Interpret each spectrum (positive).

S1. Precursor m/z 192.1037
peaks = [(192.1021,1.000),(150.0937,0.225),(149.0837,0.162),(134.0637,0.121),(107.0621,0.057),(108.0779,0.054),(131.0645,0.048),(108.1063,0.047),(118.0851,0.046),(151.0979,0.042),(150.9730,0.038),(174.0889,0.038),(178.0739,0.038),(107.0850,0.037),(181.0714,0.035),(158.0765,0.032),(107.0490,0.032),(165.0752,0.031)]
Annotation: Neutral losses: C2H2O to 150.0937. Fragments with one fitting formula: 118.0851 C5H12NO2+. tR 143 s.

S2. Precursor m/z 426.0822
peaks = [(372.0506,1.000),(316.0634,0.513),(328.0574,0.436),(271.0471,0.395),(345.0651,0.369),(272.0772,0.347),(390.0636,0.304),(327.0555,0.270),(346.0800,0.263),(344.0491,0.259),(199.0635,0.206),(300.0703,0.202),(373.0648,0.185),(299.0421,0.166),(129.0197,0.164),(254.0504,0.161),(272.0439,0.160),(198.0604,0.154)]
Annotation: Neutral losses: 2 H2O to 390.0636, 3 H2O to 372.0506. tR 175 s.

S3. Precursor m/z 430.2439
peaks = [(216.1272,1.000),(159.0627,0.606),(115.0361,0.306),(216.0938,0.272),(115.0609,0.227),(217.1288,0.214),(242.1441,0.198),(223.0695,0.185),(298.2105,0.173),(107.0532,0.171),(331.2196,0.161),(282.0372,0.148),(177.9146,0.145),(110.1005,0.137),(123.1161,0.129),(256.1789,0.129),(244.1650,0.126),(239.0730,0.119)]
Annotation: Ion formula C21H36NO8+; adduct and structure open. A better scan would help confirm this. Some main peaks are unassigned, so the spectrum may be mixed. tR 199 s.

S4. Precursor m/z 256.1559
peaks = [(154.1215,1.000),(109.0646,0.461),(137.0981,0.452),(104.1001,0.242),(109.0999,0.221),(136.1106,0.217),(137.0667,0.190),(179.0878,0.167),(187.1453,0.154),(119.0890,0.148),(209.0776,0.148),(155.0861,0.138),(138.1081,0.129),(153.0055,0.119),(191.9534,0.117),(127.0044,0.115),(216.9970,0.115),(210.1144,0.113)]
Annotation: Tentative composition C13H22NO4+. A better scan would help confirm this. tR 208 s.

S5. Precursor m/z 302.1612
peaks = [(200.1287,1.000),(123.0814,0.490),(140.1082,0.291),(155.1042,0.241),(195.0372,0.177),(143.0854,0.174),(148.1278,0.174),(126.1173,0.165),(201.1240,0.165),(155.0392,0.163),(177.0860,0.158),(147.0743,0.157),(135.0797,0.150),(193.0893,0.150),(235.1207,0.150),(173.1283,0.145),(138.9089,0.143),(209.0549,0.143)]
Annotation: Neutral losses: C6H10O5 to 140.1082. Fragments with one fitting formula: 143.0854 C11H11+, 140.1082 C8H14NO+, 123.0814 C8H11O+. tR 219 s.

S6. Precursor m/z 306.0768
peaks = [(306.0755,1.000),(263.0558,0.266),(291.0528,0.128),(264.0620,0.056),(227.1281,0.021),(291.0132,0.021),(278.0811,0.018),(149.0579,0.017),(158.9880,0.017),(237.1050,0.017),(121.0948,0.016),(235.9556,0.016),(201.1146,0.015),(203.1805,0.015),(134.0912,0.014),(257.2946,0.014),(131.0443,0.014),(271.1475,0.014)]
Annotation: Tentative composition C18H12NO4+. tR 239 s.
Possible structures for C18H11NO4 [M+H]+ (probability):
  COc1ccc2c3c(nccc13)C(=O)c1cc3c(cc1-2)OCO3, p=19%
  COc1ccc2ccnc3c2c1-c1cc2c(cc1C3=O)OCO2, p=10%
  Lauterine, COc1ccc2c(c1)-c1c3c(cc4ccnc(c14)C2=O)OCO3, p=4%
  none of these, p=67%
Fragment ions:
  278.0811 C17H12NO3+ loss of CO
  306.0755 C18H12NO4+ precursor

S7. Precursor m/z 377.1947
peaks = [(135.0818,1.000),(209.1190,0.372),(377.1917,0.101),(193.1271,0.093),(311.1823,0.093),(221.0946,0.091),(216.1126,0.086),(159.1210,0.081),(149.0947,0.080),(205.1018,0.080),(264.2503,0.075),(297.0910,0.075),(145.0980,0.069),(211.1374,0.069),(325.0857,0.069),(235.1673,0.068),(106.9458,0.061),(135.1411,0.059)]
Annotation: Ion formula C21H29O6+; adduct and structure open. A better scan would help confirm this. tR 242 s.

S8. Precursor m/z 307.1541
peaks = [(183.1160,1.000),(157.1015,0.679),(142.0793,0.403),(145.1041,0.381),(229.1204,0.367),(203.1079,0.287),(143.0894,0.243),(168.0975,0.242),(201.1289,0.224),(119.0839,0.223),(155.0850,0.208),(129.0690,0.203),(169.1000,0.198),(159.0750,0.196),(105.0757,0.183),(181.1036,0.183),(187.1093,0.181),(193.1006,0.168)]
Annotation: Ion formula C17H23O5+; adduct and structure open. tR 250 s.

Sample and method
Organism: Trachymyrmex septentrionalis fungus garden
Mass spectrometer: maXis
Material: fungus garden
Method: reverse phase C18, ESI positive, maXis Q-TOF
Latitude and longitude as deposited: 35.88 N, 78.76 W
Extract: dichloromethane-methanol 2:1
Title: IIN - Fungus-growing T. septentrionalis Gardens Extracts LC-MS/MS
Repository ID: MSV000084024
